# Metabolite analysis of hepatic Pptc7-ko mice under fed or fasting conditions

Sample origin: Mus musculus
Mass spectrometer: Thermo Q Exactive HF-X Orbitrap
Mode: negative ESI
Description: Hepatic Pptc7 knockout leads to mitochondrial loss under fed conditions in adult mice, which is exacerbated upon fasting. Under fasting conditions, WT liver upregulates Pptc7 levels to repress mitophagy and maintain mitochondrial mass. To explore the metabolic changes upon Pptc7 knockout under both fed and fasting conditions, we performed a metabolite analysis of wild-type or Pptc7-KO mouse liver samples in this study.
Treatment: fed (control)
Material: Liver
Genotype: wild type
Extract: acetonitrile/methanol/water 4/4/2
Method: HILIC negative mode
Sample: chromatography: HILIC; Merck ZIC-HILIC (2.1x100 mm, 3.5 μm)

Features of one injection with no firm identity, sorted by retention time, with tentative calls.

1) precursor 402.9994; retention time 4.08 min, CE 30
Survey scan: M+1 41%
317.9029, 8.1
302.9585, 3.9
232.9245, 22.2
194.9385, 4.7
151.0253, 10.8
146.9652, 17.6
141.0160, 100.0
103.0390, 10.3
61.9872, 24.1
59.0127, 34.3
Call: Likely salt cluster ion: C8H15O12PNa3-.

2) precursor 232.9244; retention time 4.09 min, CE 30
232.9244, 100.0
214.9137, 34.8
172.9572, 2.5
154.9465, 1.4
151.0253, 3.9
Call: Likely inorganic or metal-containing ion.

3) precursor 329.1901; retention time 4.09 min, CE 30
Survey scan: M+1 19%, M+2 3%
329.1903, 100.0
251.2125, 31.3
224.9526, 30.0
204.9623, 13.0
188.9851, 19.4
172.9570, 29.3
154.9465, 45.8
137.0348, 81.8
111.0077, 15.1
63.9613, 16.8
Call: Formula: undetermined. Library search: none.
